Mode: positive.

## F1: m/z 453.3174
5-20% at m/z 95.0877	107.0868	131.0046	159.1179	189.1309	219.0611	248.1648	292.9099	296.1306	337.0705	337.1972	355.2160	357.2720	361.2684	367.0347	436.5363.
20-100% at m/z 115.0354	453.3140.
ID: Small ions: 159.1179 C12H15+, 107.0868 C8H11+. Formula: undetermined. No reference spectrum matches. RT = 6.9 min

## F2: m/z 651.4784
0-5% at m/z 333.2009	334.2056	336.2224	339.2408	355.2314.
5-20% at m/z 335.2164 [C18H32NaO4+].
20-100% at m/z 337.2341 [C18H34NaO4+]	338.2360.
ID: Best ion formula, uncertain: C36H68NaO8+. This ion alone may not settle the call. RT = 5.7 min

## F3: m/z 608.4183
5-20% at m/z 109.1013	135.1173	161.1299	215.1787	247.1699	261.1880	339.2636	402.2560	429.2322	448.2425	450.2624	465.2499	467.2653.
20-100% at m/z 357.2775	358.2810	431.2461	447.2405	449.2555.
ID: Small ions: 135.1173 C10H15+, 109.1013 C8H13+. Formula: undetermined. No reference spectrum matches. RT = 6.1 min

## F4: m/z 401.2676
5-20% at m/z 95.0856 [C7H11+]	109.0985	137.0577	149.0934	152.0756	161.1325 [C12H17+]	163.1114 [C11H15O+]	173.1022	177.0909 [C11H13O2+]	192.1143	212.9199	215.1390	216.1783	279.2228	364.8556.
20-100% at m/z 151.0744 [C9H11O2+]	191.1052 [C12H15O2+]	205.1199.
ID: Likely formula C25H36O4 ([M+H]+, ion C25H37O4+). RT = 7.1 min.
Candidates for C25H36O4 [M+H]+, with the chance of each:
  11'-carboxy-gamma-tocotrienol, CC(=CCCC1(C)CCc2cc(O)c(C)c(C)c2O1)CCC=C(C)CCC(=O)O: 0.19
  CCOC(=O)C(=CCCC(C)=CCc1cc(OC)ccc1OC)CCC=C(C)C: 0.05
  other: 0.76

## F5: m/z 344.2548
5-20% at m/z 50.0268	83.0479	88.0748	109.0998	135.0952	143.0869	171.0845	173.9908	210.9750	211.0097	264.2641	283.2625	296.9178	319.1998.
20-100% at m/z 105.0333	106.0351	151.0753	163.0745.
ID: Small ions: 88.0748 C4H10NO+. Formula: undetermined. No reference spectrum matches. RT = 6.8 min

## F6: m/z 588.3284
5-20% at m/z 121.0923	181.1044	302.1569 [C12H25NNaO6+]	303.1715 [C20H24NaO+]	398.2682	464.2150	466.2286	571.4292	585.3644	585.8623.
20-100% at m/z 180.1012 [C10H14NO2+]	214.0473 [C10H9NNaO3+]	215.0476	299.1384 [C20H20NaO+]	301.1504	317.2033	584.8667	588.3280 [precursor].
ID: Likely formula C34H47NO6 ([M+Na]+, ion C34H47NNaO6+). This ion alone may not settle the call. RT = 6.9 min

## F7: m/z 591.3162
0-5% at m/z 145.0986	317.2020 [C22H25N2+]	331.8931	334.1278 [C17H20NO6+].
5-20% at m/z 181.1072	215.0551	233.0627	302.1564	303.1645 [C12H23N4O5+]	304.1706 [C21H22NO+]	321.2265	365.1408 [C22H21O5+]	466.2278	588.3304	589.3296.
20-100% at m/z 180.1014 [C10H14NO2+]	214.0469	301.1534 [C17H21N2O3+].
ID: Best ion formula, uncertain: C33H43N4O6+. RT = 6.9 min

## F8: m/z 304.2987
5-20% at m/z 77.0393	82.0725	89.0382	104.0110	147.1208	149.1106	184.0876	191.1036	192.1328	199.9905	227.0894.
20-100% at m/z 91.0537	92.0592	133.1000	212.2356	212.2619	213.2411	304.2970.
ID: Best ion formula, uncertain: C21H38N+. Some main peaks are unassigned, so the spectrum may be mixed. RT = 6.4 min

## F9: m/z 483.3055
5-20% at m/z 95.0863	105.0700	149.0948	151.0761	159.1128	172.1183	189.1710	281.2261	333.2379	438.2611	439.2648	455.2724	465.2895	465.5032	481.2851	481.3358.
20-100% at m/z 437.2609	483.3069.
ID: Precursor loses C2H4 to 455.2724, C2H6O to 437.2609. Small ions: 172.1183 C6H14N5O+, 105.0700 C8H9+, 95.0863 C7H11+. Formula: undetermined. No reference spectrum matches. RT = 6.3 min

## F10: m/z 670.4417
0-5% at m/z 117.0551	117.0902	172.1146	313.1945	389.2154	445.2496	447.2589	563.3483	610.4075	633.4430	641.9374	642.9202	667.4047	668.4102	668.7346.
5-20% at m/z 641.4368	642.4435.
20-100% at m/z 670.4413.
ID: Precursor loses CO to 642.4435. Small ions: 117.0551 C5H9O3+. Formula: undetermined. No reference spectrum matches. RT = 8.4 min

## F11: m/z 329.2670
20-100% at m/z 81.0707 [C6H9+]	93.0705 [C7H9+]	95.0852 [C7H11+]	97.0646 [C6H9O+]	105.0712	107.0843 [C8H11+]	109.0997	121.1010 [C9H13+]	123.1163 [C9H15+]	133.1012 [C10H13+ (C9H24O4 lost)]	135.1164 [C10H15+ (C9H22O4 lost)]	147.1177 [C11H15+ (C8H22O4 lost)]	149.0960 [C10H13O+ (C9H24O3 lost)]	149.1320 [C11H17+ (C8H20O4 lost)]	155.1062 [C9H15O2+ (C10H22O2 lost)]	161.1348	261.2188	279.2267.
ID: Likely formula C19H36O4 ([M+H]+, ion C19H37O4+). RT = 6.5 min

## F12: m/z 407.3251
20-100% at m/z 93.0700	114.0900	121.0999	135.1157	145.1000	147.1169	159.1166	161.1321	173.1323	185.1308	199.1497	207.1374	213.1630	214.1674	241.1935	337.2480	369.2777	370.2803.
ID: Small ions: 173.1323 C13H17+, 161.1321 C12H17+, 159.1166 C12H15+, 147.1169 C11H15+, 93.0700 C7H9+. Formula: undetermined. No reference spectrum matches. RT = 5.6 min

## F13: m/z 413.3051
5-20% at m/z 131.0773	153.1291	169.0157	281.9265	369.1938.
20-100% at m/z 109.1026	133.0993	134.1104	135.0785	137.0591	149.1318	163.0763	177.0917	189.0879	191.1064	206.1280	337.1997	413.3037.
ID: Ion formula C27H41O3+; adduct and structure open. Some main peaks are unassigned, so the spectrum may be mixed. RT = 6.9 min

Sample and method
Sample origin: Mus musculus
Mass spectrometer: maXis
Study design: Fecal metabolomics of young male mice given human milk oligosaccharides or related oligosaccharides (2FL, 3SL, 6SL, GOS, pooled HMO) in drinking water. Feces were sampled before, during and after treatment to follow the metabolic effect over time.
Sample metadata: treatment: 3SL in drinking water; material: feces; method: C18 reverse phase, positive ESI LC-MS/MS; treatment stage: Post-treatment; time: day after treatment: d14
Accession: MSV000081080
